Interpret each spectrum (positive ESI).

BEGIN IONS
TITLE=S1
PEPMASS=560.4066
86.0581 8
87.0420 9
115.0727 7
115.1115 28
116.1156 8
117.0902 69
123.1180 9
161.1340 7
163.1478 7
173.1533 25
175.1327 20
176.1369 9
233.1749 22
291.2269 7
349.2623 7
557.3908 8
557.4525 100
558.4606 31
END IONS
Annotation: By mass alone: 173.1533 C10H21O2+, 163.1478 C12H19+, 115.1115 C7H15O+. No confident formula. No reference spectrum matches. It comes off at 8.5 min.

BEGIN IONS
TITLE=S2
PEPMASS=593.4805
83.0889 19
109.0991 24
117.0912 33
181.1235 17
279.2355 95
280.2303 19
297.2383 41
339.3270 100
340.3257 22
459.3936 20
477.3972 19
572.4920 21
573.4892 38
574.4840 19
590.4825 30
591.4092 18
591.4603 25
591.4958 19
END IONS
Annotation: Best ion formula, uncertain: C36H65O6+. A better scan would help confirm this. Much of the strong signal is not assigned to this ion. It comes off at 8.6 min.

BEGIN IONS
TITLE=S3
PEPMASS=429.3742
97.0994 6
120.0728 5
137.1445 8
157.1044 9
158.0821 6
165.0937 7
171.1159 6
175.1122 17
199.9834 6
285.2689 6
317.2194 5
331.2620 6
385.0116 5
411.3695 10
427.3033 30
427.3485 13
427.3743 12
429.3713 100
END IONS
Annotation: Ion formula C29H49O2+; adduct and structure open. A better scan would help confirm this. It comes off at 8.6 min.

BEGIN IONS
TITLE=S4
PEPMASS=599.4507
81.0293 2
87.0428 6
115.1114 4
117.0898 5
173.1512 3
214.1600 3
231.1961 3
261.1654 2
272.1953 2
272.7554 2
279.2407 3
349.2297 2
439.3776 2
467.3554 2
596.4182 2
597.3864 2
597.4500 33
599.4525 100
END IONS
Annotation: By mass alone: 115.1114 C7H15O+, 87.0428 C4H7O2+. No confident formula. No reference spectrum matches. It comes off at 8.6 min.

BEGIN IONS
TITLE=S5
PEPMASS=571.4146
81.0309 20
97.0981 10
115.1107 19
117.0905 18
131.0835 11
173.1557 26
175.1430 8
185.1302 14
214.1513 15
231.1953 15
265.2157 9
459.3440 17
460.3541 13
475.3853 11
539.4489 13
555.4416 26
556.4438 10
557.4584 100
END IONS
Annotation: No confident formula. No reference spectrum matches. It comes off at 8.5 min.

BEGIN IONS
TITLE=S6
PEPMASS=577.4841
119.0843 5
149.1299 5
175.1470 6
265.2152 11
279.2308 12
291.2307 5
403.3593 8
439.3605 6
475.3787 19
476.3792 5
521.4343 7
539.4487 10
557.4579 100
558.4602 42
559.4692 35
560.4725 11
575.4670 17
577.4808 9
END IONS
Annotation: Best ion formula, uncertain: C36H65O5+. A better scan would help confirm this. It comes off at 8.6 min.

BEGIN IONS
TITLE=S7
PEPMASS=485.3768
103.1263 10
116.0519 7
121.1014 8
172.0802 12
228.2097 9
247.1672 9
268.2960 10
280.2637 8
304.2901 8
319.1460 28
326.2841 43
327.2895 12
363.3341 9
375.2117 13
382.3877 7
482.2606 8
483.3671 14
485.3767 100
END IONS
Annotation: By mass alone: 121.1014 C9H13+. No confident formula. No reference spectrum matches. It comes off at 8.6 min.

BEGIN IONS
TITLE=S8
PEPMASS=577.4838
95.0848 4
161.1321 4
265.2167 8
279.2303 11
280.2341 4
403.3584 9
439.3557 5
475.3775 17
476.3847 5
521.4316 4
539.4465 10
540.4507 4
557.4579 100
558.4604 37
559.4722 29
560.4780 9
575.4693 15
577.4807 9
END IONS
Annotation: Ion formula C36H65O5+; adduct and structure open. A better scan would help confirm this. It comes off at 8.6 min.

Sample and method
Organism: Homo sapiens
Instrument: maXis impact HD
Study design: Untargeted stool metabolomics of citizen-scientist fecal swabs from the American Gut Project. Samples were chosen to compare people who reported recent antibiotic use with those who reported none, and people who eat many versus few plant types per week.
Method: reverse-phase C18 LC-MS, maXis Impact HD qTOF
Extract: 90% ethanol-water
Material: stool (fecal swab)
Data set: American Gut Phase 1 - Metabolomics
Tags: human, stool, fecal, metabolome
